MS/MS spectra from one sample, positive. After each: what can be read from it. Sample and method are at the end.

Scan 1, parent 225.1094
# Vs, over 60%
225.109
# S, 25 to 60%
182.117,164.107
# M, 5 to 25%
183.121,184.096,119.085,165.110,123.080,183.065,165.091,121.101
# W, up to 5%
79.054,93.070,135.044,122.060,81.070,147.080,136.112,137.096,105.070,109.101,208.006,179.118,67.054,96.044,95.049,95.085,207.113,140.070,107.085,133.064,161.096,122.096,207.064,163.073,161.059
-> Composition C10H18NaO4+; not identified further. This ion alone may not settle the call. Observed at 128 s.

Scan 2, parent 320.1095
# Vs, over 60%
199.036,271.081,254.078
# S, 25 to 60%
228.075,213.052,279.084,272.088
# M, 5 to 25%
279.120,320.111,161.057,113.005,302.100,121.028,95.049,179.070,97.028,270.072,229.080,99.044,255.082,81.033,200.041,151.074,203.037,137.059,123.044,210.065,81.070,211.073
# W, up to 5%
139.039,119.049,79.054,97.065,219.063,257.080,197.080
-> Ion C14H19NNaO6+, likely [M+Na]+ of C14H19NO6; structure open. (p = 0.78). Observed at 128 s.
Annotated peaks: m/z 79.054 C6H7+ | m/z 81.033 C5H5O+ | m/z 81.070 C6H9+ | m/z 95.049 C6H7O+ | m/z 97.028 C5H5O2+ | m/z 97.065 C6H9O+ | m/z 99.044 C5H7O2+ | m/z 119.049 C8H7O+ | m/z 121.028 C7H5O2+ | m/z 123.044 C7H7O2+ | m/z 137.059 C8H9O2+ | m/z 139.039 C7H7O3+ | m/z 161.057 C8H10NaO2+ | m/z 179.070 C10H11O3+ | m/z 199.036 C10H8NaO3+ | m/z 211.073 C12H12NaO2+ | m/z 213.052 C11H10NaO3+ | m/z 219.063 C10H12NaO4+ | m/z 228.075 C12H13NaO3+• | m/z 279.084 C12H16NaO6+ | m/z 302.100 C14H17NNaO5+ | m/z 320.111 precursor

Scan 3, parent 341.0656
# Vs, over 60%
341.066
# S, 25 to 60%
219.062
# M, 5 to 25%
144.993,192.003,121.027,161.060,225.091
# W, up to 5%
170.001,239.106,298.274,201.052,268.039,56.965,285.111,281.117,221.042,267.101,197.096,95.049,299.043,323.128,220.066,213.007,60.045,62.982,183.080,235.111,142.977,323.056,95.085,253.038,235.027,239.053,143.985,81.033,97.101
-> Probably not a sample metabolite as such: calcium adduct ion, CaC15H18O5Na+. (p = 0.51). Observed at 130 s.

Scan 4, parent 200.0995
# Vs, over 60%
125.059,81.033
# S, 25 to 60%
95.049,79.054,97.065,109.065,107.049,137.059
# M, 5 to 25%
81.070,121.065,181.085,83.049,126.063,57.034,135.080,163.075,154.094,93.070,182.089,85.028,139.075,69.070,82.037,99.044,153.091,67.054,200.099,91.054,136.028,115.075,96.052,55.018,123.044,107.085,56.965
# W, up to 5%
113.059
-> Ion C10H15O4+, likely [M+H]+ of C10H14O4; structure open. What was isolated is the M+1 isotope of that ion. (p = 0.81). Observed at 130 s.

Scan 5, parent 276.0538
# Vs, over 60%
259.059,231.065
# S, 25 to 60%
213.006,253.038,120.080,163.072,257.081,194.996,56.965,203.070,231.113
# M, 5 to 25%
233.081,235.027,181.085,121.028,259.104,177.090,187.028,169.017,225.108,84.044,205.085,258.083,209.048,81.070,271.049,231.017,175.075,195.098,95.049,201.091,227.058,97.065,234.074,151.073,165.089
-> Reads as metal adduct ion. (p = 0.65). Observed at 130 s.

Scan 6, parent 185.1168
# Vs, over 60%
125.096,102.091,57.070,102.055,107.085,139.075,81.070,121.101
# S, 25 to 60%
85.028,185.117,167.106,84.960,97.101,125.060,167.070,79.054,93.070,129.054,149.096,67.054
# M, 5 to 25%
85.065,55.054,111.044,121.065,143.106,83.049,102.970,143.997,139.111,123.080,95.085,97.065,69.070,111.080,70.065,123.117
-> Losses from the precursor: H2O to 167.106, C2H6O to 139.075, C4H8 to 129.054, C2H4O2 to 125.096. Fragments with one fitting formula: 143.106 C8H15O2+, 139.111 C9H15O+, 139.075 C8H11O2+, 129.054 C6H9O3+, 125.096 C8H13O+, 125.060 C7H9O2+, 123.117 C9H15+, 123.080 C8H11O+, 111.080 C7H11O+, 111.044 C6H7O2+, 107.085 C8H11+, 97.101 C7H13+, 97.065 C6H9O+, 95.085 C7H11+, 93.070 C7H9+, 85.065 C5H9O+, 85.028 C4H5O2+, 83.049 C5H7O+, 81.070 C6H9+, 79.054 C6H7+, 69.070 C5H9+, 67.054 C5H7+, 57.070 C4H9+, 55.054 C4H7+. Observed at 130 s.

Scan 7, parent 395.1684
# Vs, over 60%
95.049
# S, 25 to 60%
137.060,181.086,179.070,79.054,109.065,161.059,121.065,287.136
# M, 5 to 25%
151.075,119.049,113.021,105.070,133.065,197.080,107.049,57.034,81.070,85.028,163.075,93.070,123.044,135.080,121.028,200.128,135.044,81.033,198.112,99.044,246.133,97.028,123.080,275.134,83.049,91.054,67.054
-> Tentative formulas, best first: C20H27O8+ (score 0.88, explains 91%). If right, neutral C20H26O8, [M+H]+. If C20H27O8+: main product ions: 197.080 C10H13O4+, 181.086 C10H13O3+, 179.070 C10H11O3+, 163.075 C10H11O2+, 161.059 C10H9O2+, 151.075 C9H11O2+, 137.060 C8H9O2+, 135.080 C9H11O+, 135.044 C8H7O2+, 133.065 C9H9O+, 123.080 C8H11O+, 123.044 C7H7O2+, 121.065 C8H9O+, 121.028 C7H5O2+, 119.049 C8H7O+, 109.065 C7H9O+, 107.049 C7H7O+, 105.070 C8H9+, 99.044 C5H7O2+, 97.028 C5H5O2+, 95.049 C6H7O+, 93.070 C7H9+, 91.054 C7H7+, 85.028 C4H5O2+, 83.049 C5H7O+, 81.070 C6H9+, 81.033 C5H5O+, 79.054 C6H7+, 67.054 C5H7+, 57.034 C3H5O+. Observed at 131 s.

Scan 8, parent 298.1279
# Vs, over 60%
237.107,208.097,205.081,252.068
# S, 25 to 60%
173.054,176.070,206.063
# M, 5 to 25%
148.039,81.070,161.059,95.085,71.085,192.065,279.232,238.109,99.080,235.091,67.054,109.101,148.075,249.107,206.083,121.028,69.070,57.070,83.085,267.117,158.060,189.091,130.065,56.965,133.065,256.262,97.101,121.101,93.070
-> Best ion formula, uncertain: C14H20NO6+. Observed at 131 s.

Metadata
Organism: Alternaria
MS platform: Q Exactive
Method: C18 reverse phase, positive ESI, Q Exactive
Time: 3 weeks
Material: fungal culture extract
Extract: ethyl acetate
Project: Chemical and Genetic Fungal Diversity
Keywords: LCMS, ALTERNARIA
